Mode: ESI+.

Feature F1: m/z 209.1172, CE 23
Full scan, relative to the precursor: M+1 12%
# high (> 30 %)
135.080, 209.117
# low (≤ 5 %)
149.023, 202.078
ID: Ion C12H17O3+, likely [M+H]+ of C12H16O3; structure open. Estimated probability 0.80. Elutes at 867 s.
Peaks: 209.117 precursor; 135.080 C9H11O+ loss of C3H6O2

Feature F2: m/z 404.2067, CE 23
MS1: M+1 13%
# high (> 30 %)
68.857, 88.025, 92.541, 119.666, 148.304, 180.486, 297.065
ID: Ion formula probably C22H30NO6+. This scan alone may not settle the call. Much of the strong signal is not assigned to this ion. Elutes at 863 s.

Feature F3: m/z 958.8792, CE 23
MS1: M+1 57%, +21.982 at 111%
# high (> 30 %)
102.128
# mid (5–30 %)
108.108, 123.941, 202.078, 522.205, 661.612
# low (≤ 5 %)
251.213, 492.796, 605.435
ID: Ion formula probably C61H116NO6+. Estimated probability 0.82. Elutes at 869 s.
Peaks: 661.612 C43H81O4+; 202.078 C16H10+•

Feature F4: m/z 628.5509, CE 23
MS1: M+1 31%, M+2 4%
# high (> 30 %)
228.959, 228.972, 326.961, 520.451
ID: Ion formula probably C37H74NO6+. This scan alone may not settle the call. Much of the strong signal is not assigned to this ion. Elutes at 862 s.

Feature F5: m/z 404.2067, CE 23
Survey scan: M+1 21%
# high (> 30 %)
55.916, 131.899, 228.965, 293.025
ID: Ion formula probably C22H30NO6+. This scan alone may not settle the call. Much of the strong signal is not assigned to this ion. Elutes at 876 s.

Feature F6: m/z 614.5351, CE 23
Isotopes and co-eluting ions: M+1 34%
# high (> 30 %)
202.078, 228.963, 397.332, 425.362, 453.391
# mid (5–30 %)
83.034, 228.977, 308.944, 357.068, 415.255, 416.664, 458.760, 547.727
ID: The ion is C36H72NO6+. This scan alone may not settle the call. Elutes at 867 s.

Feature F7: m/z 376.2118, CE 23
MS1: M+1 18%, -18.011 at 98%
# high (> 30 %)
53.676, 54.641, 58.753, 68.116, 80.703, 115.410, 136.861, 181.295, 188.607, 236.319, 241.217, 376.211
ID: Ion formula probably C21H30NO5+. This scan alone may not settle the call. Much of the strong signal is not assigned to this ion. Elutes at 870 s.

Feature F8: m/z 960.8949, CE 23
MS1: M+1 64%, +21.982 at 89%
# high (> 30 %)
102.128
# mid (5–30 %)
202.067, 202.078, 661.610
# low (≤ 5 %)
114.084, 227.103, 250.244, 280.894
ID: Ion formula probably C61H118NO6+. Estimated probability 0.82. Elutes at 868 s.

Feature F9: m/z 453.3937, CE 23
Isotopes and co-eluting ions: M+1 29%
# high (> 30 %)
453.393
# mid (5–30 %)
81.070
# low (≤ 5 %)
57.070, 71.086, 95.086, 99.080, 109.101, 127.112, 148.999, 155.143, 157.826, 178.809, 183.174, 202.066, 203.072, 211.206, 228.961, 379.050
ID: Ion formula probably C28H53O4+. Elutes at 878 s.
Peaks: 453.393 precursor; 211.206 C14H27O+; 183.174 C12H23O+; 155.143 C10H19O+; 127.112 C8H15O+; 109.101 C8H13+; 99.080 C6H11O+; 95.086 C7H11+; 81.070 C6H9+; 71.086 C5H11+; 57.070 C4H9+

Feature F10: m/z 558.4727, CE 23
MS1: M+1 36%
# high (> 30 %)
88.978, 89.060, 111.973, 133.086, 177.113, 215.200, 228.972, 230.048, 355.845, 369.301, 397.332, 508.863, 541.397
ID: Ion C32H64NO6+, likely [M+NH4]+ of C32H60O6; structure open. Estimated probability 0.93. Elutes at 874 s.
Peaks: 397.332 C24H45O4+ loss of C8H19NO2; 369.301 C22H41O4+ loss of C10H23NO2; 215.200 C13H27O2+

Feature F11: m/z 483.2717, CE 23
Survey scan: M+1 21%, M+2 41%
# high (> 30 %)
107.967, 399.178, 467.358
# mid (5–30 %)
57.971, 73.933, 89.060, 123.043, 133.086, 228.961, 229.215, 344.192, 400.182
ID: Unknown. Elutes at 874 s.

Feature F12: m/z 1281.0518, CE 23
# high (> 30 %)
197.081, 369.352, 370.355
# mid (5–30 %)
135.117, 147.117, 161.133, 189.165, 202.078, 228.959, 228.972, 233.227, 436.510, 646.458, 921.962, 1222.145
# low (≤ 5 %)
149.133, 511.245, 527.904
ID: Unknown. Elutes at 869 s.

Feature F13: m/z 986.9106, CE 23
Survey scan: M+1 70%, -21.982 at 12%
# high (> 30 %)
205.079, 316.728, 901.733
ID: Ion formula probably C63H120NO6+. Much of the strong signal is not assigned to this ion. Elutes at 869 s.

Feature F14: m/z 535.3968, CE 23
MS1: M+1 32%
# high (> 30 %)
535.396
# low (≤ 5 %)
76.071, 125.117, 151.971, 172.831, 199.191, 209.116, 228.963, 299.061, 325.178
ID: Ion formula probably C30H56NaO6+. Another ion of the same compound would help confirm this. Elutes at 860 s.

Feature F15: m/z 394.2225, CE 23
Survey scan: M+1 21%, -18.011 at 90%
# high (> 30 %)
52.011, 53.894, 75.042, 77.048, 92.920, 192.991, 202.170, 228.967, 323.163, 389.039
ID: Ion formula probably C21H32NO6+. This scan alone may not settle the call. Elutes at 875 s.

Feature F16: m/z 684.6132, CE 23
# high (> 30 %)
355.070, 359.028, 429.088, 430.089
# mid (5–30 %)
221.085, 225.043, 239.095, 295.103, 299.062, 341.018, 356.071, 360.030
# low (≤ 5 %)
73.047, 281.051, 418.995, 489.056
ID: Reads as siloxane background ion. Estimated probability 0.95. The spectrum may be mixed. Elutes at 860 s.

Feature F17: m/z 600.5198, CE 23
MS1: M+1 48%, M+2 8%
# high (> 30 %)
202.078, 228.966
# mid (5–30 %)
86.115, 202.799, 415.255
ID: Ion formula probably C35H70NO6+. This scan alone may not settle the call. Elutes at 867 s.

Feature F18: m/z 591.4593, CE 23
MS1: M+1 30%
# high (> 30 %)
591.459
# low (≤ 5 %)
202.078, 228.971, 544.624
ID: Ion formula probably C34H64NaO6+. This scan alone may not settle the call. Elutes at 867 s.

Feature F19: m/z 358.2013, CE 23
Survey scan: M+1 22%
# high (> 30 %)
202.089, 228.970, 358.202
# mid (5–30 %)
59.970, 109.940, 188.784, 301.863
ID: Ion formula probably C21H28NO4+. This scan alone may not settle the call. Elutes at 861 s.

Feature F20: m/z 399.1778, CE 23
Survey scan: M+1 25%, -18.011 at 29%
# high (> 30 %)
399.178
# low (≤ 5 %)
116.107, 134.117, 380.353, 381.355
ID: Ion formula probably C21H28NaO6+. Another ion of the same compound would help confirm this. Elutes at 864 s.

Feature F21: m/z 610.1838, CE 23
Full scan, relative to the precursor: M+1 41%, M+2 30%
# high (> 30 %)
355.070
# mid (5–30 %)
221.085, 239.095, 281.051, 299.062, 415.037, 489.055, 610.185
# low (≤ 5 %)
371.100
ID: Reads as siloxane background ion. Estimated probability 0.95. Elutes at 872 s.

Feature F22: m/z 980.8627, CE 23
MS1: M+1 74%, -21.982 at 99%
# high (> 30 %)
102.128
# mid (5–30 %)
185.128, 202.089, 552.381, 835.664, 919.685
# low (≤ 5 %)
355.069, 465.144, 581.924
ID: Ion formula probably C63H114NO6+. Estimated probability 0.74. Elutes at 878 s.

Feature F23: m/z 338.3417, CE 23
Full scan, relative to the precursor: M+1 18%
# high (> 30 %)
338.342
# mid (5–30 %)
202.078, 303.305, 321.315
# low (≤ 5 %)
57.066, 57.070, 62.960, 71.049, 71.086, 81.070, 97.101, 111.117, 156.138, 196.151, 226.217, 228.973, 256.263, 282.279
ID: Tentatively the lipid FA 22:1 amide (C22H43NO, [M+H]+). Estimated probability 0.51. Elutes at 868 s.
Peaks: 338.342 precursor; 321.315 C22H41O+ loss of NH3; 303.305 C22H39+ loss of H2O + NH3; 282.279 C18H36NO+ loss of C4H8; 256.263 C16H34NO+ loss of C6H10; 226.217 C14H28NO+ loss of C8H16; 156.138 C9H18NO+ loss of C13H26; 111.117 C8H15+; 97.101 C7H13+; 81.070 C6H9+; 71.086 C5H11+; 71.049 C4H7O+; 57.070 C4H9+

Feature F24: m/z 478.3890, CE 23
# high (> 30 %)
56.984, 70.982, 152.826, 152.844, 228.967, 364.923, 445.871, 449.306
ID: Ion formula probably C29H52NO4+. This scan alone may not settle the call. Much of the strong signal is not assigned to this ion. The spectrum may be mixed. Elutes at 869 s.

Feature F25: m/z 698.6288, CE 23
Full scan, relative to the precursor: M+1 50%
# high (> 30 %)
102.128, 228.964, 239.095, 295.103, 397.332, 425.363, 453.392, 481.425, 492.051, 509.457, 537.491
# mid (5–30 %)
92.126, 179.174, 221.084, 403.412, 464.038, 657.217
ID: The ion is C42H84NO6+. This scan alone may not settle the call. Elutes at 860 s.

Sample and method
Source: Homo sapiens
Mass spectrometer: Thermo Orbitrap Exploris 240
Preparation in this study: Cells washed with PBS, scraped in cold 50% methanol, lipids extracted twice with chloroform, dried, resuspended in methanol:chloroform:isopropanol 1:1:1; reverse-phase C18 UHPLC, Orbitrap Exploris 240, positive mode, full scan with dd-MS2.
Strain: HFF-hTERT fibroblasts
Treatment: HCMV infection (TB40/E-GFP)
Time: 48 hours post infection
Material: cultured fibroblast cells
Sample: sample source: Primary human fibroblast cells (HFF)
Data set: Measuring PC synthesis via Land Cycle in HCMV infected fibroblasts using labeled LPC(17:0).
